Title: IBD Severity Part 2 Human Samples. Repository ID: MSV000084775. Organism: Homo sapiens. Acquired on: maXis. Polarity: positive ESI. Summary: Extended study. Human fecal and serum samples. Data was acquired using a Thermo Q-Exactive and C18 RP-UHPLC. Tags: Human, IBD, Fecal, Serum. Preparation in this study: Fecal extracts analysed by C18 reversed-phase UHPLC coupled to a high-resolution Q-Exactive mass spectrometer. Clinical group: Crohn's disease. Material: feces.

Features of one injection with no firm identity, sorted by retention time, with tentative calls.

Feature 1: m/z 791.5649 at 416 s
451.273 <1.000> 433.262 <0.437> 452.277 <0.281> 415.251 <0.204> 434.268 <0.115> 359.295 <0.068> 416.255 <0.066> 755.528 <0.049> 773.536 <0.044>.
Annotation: Composition C48H80KO6+; not identified further. This ion alone may not settle the call.

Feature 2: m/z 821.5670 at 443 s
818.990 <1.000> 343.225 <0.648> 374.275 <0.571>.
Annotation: C48H78NaO9+; most likely C48H78O9 as [M+Na]+. No structure assigned. This ion alone may not settle the call. Confidence 0.73.

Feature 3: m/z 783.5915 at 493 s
355.264 <1.000> [C24H35O2+] 357.278 <0.325> [C24H37O2+] 356.266 <0.301> 373.274 <0.114> [C24H37O3+] 358.283 <0.103> 729.545 <0.068> [C48H73O5+] 711.533 <0.060> [C48H71O4+] 730.545 <0.041> 337.254 <0.040> 339.267 <0.032>.
Annotation: Best ion formula, uncertain: C48H79O8+. Confidence 0.63.
Chance of each structure for C48H78O8 [M+H]+: CC(CCC(=O)O)C1CCC2C3C(O)CC4CC(OC(=O)CCC(C)C5CCC6C7C(O)CC8CC(O)CCC8(C)C7CC(O)C56C)CCC4(C)C3CCC12C 25%; CC(CCC(=O)OC(=O)CCC(C)C1CCC2C3C(O)CC4CC(O)CCC4(C)C3CC(O)C12C)C1CCC2C3C(O)CC4CC(O)CCC4(C)C3CCC12C 16%; CC(CCC(=O)OC1CCC2(C)C(C1)CC(O)C1C2CC(O)C2(C)C(C(C)CCC(=O)O)CCC12)C1CCC2C3C(O)CC4CC(O)CCC4(C)C3CCC12C 12%; CC(CCC(=O)OC1CCC2(C)C(C1)CC(O)C1C2CC(O)C2(C)C(C(C)CCC(=O)O)CCC12)C1CCC2C3CCC4CC(O)CCC4(C)C3CC(O)C12C 5%; none of these 42%

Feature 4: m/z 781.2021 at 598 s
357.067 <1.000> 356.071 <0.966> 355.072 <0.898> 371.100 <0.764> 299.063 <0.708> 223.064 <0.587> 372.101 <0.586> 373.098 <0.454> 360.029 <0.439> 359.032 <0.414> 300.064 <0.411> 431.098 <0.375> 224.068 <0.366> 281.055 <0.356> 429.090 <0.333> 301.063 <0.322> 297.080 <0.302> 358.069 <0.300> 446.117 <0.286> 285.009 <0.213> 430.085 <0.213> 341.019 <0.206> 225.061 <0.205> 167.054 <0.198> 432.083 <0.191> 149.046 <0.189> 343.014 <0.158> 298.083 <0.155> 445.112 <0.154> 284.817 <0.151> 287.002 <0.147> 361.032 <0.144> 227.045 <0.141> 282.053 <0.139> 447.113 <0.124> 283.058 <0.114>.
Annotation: Likely siloxane background ion. A better scan would help confirm this. Confidence 0.93.

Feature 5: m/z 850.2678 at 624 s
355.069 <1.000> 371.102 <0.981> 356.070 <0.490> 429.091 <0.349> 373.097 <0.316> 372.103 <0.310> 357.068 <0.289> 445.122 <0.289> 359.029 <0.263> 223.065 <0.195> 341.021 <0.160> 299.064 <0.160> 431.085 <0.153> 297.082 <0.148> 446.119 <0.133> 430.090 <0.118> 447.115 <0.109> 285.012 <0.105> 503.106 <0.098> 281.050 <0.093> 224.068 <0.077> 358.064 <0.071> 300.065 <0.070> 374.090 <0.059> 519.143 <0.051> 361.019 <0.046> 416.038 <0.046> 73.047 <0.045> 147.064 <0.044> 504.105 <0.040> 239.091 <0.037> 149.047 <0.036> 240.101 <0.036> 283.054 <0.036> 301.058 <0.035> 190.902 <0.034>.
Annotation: Likely siloxane background ion. Confidence 0.95.

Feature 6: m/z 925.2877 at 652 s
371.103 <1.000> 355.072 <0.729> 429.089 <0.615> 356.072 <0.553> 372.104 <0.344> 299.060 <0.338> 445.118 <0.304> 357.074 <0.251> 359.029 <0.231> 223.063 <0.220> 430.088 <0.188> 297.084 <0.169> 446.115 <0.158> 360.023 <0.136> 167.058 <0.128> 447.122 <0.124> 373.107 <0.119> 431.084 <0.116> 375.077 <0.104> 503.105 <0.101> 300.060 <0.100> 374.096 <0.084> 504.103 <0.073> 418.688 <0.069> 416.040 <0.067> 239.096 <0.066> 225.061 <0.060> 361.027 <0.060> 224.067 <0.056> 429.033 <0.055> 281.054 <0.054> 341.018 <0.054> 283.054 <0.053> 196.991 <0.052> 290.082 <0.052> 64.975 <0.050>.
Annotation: Likely siloxane background ion. Confidence 0.95.

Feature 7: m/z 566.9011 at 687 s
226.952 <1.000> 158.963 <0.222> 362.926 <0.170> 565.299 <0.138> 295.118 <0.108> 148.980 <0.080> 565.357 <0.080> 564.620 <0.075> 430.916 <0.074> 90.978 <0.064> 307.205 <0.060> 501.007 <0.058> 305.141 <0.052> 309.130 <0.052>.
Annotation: Likely inorganic or metal-containing ion. Confidence 0.80.

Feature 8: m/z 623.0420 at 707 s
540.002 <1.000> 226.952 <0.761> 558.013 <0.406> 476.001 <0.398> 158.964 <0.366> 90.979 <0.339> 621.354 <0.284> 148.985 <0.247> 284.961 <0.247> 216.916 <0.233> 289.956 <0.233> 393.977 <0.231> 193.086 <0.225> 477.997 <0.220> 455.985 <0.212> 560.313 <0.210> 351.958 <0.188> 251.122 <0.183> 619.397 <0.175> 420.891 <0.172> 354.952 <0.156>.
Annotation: Likely inorganic or metal-containing ion. A better scan would help confirm this. Confidence 0.73.

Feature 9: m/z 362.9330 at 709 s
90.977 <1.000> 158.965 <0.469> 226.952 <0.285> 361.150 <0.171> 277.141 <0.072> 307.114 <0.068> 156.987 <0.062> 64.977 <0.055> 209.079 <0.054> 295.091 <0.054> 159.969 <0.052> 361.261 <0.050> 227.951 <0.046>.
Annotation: Likely inorganic or metal-containing ion. Confidence 0.80.

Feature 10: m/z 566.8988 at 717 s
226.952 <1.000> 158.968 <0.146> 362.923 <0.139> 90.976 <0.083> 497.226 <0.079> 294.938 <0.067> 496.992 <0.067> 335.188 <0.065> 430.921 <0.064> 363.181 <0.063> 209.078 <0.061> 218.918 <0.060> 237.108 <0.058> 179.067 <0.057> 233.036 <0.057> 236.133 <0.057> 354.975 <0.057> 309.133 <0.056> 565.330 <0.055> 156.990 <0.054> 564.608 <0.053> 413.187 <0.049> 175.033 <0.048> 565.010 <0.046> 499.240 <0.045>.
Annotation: Likely inorganic or metal-containing ion. Confidence 0.80.

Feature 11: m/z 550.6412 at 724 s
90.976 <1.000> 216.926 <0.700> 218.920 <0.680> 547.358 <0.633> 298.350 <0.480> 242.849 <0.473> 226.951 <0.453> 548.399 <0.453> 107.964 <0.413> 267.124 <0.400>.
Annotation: Likely inorganic or metal-containing ion. A better scan would help confirm this. Confidence 0.76.

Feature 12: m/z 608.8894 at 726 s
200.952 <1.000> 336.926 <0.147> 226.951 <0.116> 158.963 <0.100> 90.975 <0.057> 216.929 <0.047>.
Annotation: Likely inorganic or metal-containing ion. Confidence 0.80.

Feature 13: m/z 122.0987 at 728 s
106.065 <1.000> [C7H8N+] 120.081 <0.499> 122.096 <0.452> [C8H12N+ (precursor)] 107.072 <0.433> 79.054 <0.422> [C6H7+] 77.039 <0.314> [C6H5+] 92.049 <0.096> [C6H6N+] 95.050 <0.080> 105.047 <0.061> 104.049 <0.057> 110.061 <0.046> 80.048 <0.044> [C5H6N+] 78.045 <0.038> 91.054 <0.035> 91.041 <0.033> 78.032 <0.033> 94.063 <0.032>.
Annotation: C8H12N+; most likely C8H11N as [M+H]+. No structure assigned. Confidence 0.88.
Chance of each structure for C8H11N [M+H]+: 2,4,6-Trimethylpyridine, Cc1cc(C)nc(C)c1 25%; 2,4-Dimethylaniline, Cc1ccc(N)c(C)c1 7%; N,N-Dimethylaniline, CN(C)c1ccccc1 4%; none of these 64%

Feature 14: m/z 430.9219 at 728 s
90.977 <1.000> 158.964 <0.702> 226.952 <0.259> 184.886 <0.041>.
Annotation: Likely inorganic or metal-containing ion. Confidence 0.80.

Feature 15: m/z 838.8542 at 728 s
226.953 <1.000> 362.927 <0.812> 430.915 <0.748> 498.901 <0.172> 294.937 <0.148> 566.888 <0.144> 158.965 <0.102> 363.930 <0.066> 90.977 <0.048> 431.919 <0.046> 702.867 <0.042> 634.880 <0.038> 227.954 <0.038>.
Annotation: Reads as salt cluster ion (C12H8O20F6Na11+). Confidence 0.89.
